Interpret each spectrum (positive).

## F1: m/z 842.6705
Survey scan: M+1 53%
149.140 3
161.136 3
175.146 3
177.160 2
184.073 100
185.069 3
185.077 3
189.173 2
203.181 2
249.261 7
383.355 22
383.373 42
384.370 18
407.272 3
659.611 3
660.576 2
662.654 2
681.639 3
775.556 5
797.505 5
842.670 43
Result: Ion C48H93NO8P+, likely [M+H]+ of C48H92NO8P; structure open. Class: Glycerophospholipids. A better scan would help confirm this. (p = 0.79). It comes off at 5.8 min. CE 20.
Peaks:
  842.670: C48H93NO8P+ precursor
  249.261: C18H33+
  184.073: C5H15NO4P+

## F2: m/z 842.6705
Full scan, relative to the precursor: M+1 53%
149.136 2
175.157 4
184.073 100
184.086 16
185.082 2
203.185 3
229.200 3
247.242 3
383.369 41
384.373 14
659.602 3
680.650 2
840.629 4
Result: Ion C48H93NO8P+, likely [M+H]+ of C48H92NO8P; structure open. A better scan would help confirm this. (p = 0.91). It comes off at 5.8 min. CE 20.
Peaks:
  383.369: C28H47+
  184.073: C5H15NO4P+

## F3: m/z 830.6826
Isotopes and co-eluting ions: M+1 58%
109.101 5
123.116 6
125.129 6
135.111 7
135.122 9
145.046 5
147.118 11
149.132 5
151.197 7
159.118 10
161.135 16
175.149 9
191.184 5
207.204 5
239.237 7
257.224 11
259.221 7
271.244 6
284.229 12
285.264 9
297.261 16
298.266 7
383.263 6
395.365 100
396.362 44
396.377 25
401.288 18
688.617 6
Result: Tentative composition C51H92NO7+. (p = 0.80). It comes off at 5.8 min. CE 20.
Peaks:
  396.362: C28H46N+
  395.365: C29H47+
  297.261: C22H33+
  271.244: C20H31+
  257.224: C19H29+
  239.237: C16H31O+
  175.149: C13H19+
  159.118: C12H15+
  149.132: C11H17+
  147.118: C11H15+
  123.116: C9H15+
  109.101: C8H13+

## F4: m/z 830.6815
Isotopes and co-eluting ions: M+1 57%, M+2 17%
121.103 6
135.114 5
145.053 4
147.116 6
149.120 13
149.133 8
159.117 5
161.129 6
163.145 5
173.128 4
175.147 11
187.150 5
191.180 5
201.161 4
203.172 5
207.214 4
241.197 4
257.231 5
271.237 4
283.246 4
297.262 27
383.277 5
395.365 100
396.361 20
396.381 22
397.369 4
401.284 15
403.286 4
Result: Tentative composition C51H92NO7+. Class: Steroids and steroid derivatives. (p = 0.84). It comes off at 5.9 min. CE 20.
Peaks:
  401.284: C29H37O+
  396.381: C25H50NO2+
  396.361: C28H46N+
  395.365: C29H47+
  191.180: C14H23+
  187.150: C14H19+
  175.147: C13H19+
  159.117: C12H15+
  149.133: C11H17+
  147.116: C11H15+
  121.103: C9H13+

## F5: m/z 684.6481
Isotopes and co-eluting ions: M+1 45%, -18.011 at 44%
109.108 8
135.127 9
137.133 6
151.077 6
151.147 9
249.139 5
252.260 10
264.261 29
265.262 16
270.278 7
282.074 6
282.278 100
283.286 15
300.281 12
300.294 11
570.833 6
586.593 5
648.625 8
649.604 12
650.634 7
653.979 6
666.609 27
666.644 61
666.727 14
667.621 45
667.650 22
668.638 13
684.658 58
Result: A weak lead: Cer 42:0;O4, C42H85NO5, [M+H]+. (p = 0.56). It comes off at 5.9 min. CE 20.
Peaks:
  684.658: C42H86NO5+ precursor
  667.621: C42H83O5+
  666.644: C42H84NO4+
  648.625: C42H82NO3+
  586.593: C40H76NO+
  282.278: C18H36NO+
  270.278: C17H36NO+
  151.147: C11H19+
  151.077: C9H11O2+
  137.133: C10H17+

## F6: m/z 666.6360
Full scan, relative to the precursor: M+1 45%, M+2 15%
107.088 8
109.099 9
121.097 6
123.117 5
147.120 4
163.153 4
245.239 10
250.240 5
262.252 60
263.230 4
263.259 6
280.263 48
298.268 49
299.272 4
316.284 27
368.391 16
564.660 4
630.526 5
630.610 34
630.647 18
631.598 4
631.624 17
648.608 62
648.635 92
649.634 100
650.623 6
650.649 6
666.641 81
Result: A weak lead: Cer 42:1;O3, C42H83NO4, [M+H]+. (p = 0.55). It comes off at 5.9 min. CE 20.
Peaks:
  666.641: C42H84NO4+ precursor
  648.635: C42H82NO3+
  631.598: C42H79O3+
  368.391: C24H50NO+
  316.284: C18H38NO3+
  280.263: C18H34NO+
  262.252: C18H32N+
  123.117: C9H15+

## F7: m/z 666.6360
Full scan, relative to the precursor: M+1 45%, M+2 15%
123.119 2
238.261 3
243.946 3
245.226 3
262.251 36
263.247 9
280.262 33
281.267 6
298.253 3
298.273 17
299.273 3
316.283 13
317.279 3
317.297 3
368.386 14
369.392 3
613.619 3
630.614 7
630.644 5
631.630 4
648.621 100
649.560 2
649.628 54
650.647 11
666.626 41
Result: Ion formula C42H84NO4+; adduct and structure open. It comes off at 5.9 min. CE 20.

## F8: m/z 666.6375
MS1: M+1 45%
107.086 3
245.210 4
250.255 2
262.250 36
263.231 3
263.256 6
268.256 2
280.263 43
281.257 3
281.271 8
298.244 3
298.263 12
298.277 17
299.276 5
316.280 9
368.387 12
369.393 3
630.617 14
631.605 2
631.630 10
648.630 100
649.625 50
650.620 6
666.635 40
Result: A weak lead: Cer 42:1;O3, C42H83NO4, [M+H]+. (p = 0.52). It comes off at 5.9 min. CE 20.
Peaks:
  666.635: C42H84NO4+ precursor
  648.630: C42H82NO3+
  630.617: C42H80NO2+
  368.387: C24H50NO+
  299.276: C22H35+
  298.277: C18H36NO2+
  280.263: C18H34NO+
  262.250: C18H32N+
  245.210: C14H29O3+

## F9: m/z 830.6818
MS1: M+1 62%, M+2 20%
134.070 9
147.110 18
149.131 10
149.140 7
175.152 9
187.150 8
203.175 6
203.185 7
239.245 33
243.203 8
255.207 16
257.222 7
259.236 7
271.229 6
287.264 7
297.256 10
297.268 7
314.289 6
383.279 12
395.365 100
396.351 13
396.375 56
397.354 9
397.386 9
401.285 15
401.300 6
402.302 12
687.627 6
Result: [M+NH4]+ of C51H88O7; probably 16:0-Glc-Stigmasterol, CCCCCCCCCCCCCCCC(=O)OCC1OC(OC2CCC3(C)C(=CCC4C3CCC3(C)C(C(C)C=CC(CC)C(C)C)CCC43)C2)C(O)C(O)C1O or a near isomer. Class: Steroids and steroid derivatives. (p = 0.74). It comes off at 5.9 min. CE 20.
Peaks:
  687.627: C45H83O4+
  402.302: C25H40NO3+
  401.285: C29H37O+
  397.386: C29H49+
  396.351: C24H46NO3+
  395.365: C29H47+
  383.279: C22H39O5+
  297.256: C22H33+
  187.150: C14H19+
  149.131: C11H17+
Chance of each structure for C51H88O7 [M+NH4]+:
  16:0-Glc-Stigmasterol, CCCCCCCCCCCCCCCC(=O)OCC1OC(OC2CCC3(C)C(=CCC4C3CCC3(C)C(C(C)C=CC(CC)C(C)C)CCC43)C2)C(O)C(O)C1O 45%
  Isofucosterol 3-O-[6-O-Hexadecanoyl-b-glucopyranoside], CC=C(CCC(C)C1CCC2C3CC=C4CC(OC5OC(COC(=O)CCCCCCCCCCCCCCC)C(O)C(O)C5O)CCC4(C)C3CCC12C)C(C)C 17%
  C=C(C)C(CC)CCC(C)C1CCC2C3CC=C4CC(OC5OC(COC(=O)CCCCCCCCCCCCCCC)C(O)C(O)C5O)CCC4(C)C3CCC12C 6%
  cholesteryl 6-O-oleoyl-glucoside, CCCCCCCCC=CCCCCCCCC(=O)OCC1OC(OC2CCC3(C)C(=CCC4C3CCC3(C)C(C(C)CCCC(C)C)CCC43)C2)C(O)C(O)C1O 4%
  none of these 28%

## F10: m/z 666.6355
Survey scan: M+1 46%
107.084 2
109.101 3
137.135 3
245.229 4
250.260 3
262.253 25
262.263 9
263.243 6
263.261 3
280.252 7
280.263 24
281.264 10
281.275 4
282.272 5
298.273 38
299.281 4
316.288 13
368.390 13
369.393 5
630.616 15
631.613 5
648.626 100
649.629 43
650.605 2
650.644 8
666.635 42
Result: A weak lead: Cer 42:1;O3, C42H83NO4, [M+H]+. (p = 0.52). It comes off at 5.9 min. CE 20.
Peaks:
  666.635: C42H84NO4+ precursor
  648.626: C42H82NO3+
  630.616: C42H80NO2+
  368.390: C24H50NO+
  316.288: C18H38NO3+
  298.273: C18H36NO2+
  280.263: C18H34NO+
  262.253: C18H32N+

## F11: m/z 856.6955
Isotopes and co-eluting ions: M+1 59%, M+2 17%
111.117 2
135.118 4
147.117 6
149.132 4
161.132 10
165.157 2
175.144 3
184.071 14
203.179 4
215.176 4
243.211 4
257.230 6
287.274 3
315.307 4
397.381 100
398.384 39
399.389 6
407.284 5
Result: [M+NH4]+ of C53H90O7; a weak lead is CCCCCCC=CCC=CCCCCCCCC(=O)OCC1OC(OC2CCC3(C)C(=CCC4C3CCC3(C)C(C(C)CCC(C)C(C)C)CCC43)C2)C(O)C(O)C1O or something close to it. Class: Steroids and steroid derivatives. (p = 0.53). It comes off at 5.9 min. CE 20.
Peaks:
  397.381: C29H49+
  243.211: C18H27+
  203.179: C15H23+
  161.132: C12H17+
  147.117: C11H15+
Chance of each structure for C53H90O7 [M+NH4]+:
  CCCCCCC=CCC=CCCCCCCC(=O)OCC1OC(OC2CCC3(C)C(=CCC4C3CCC3(C)C(C(C)CCC(CC)C(C)C)CCC43)C2)C(O)C(O)C1O 27%
  CCCCCC=CCC=CCCCCCCCC(=O)OC1C(O)C(CO)OC(OC2CCC3(C)C(=CCC4C3CCC3(C)C(C(C)CCC(CC)C(C)C)CCC43)C2)C1O 13%
  CCCCCCC=CCC=CCCCCCCCC(=O)OCC1OC(OC2CCC3(C)C(=CCC4C3CCC3(C)C(C(C)CCC(C)C(C)C)CCC43)C2)C(O)C(O)C1O 5%
  none of these 55%

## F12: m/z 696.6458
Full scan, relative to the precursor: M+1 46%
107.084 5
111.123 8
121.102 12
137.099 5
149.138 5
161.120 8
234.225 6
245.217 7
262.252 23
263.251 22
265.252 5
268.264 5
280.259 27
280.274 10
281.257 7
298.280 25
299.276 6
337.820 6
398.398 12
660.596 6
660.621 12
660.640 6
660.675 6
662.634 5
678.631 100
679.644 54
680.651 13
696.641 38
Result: Tentative composition C43H86NO5+. It comes off at 5.9 min. CE 20.

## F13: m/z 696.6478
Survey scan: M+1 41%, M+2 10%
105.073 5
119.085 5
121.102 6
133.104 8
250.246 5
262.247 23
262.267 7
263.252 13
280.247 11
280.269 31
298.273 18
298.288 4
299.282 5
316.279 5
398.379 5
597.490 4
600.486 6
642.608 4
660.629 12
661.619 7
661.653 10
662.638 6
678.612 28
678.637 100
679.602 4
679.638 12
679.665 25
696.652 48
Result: A weak lead: Cer 43:1;O4, C43H85NO5, [M+H]+. (p = 0.58). It comes off at 5.9 min. CE 20.
Peaks:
  696.652: C43H86NO5+ precursor
  678.637: C43H84NO4+
  661.619: C43H81O4+
  660.629: C43H82NO3+
  642.608: C39H80NO5+
  298.273: C18H36NO2+
  121.102: C9H13+
  119.085: C9H11+

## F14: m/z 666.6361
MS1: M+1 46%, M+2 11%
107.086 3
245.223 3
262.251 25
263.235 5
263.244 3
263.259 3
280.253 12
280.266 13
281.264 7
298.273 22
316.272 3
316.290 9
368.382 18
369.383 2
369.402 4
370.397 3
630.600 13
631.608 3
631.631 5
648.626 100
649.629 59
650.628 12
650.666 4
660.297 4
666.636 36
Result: A weak lead: Cer 42:1;O3, C42H83NO4, [M+H]+. (p = 0.52). It comes off at 5.9 min. CE 20.
Peaks:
  666.636: C42H84NO4+ precursor
  648.626: C42H82NO3+
  298.273: C18H36NO2+
  280.266: C18H34NO+
  263.235: C18H31O+
  262.251: C18H32N+

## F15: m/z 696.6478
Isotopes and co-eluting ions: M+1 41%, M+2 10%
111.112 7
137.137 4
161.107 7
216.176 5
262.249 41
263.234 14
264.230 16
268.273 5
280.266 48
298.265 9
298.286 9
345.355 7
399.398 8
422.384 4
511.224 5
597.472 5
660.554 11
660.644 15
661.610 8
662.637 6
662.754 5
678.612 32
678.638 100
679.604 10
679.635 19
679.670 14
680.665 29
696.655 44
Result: Tentative composition C43H86NO5+. (p = 0.78). It comes off at 5.9 min. CE 20.
Peaks:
  696.655: C43H86NO5+ precursor
  678.638: C43H84NO4+
  661.610: C43H81O4+
  345.355: C25H45+
  280.266: C18H34NO+
  264.230: C17H30NO+
  263.234: C18H31O+
  216.176: C15H22N+

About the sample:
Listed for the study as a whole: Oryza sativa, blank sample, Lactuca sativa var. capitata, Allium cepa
Instrument: Waters Xevo G2 Q-Tof
Sample: organism: Helianthus annuus; cultivar: Coconut ice; tissue: leaf, stem; growth med: soil (promix and vermiculite)
Data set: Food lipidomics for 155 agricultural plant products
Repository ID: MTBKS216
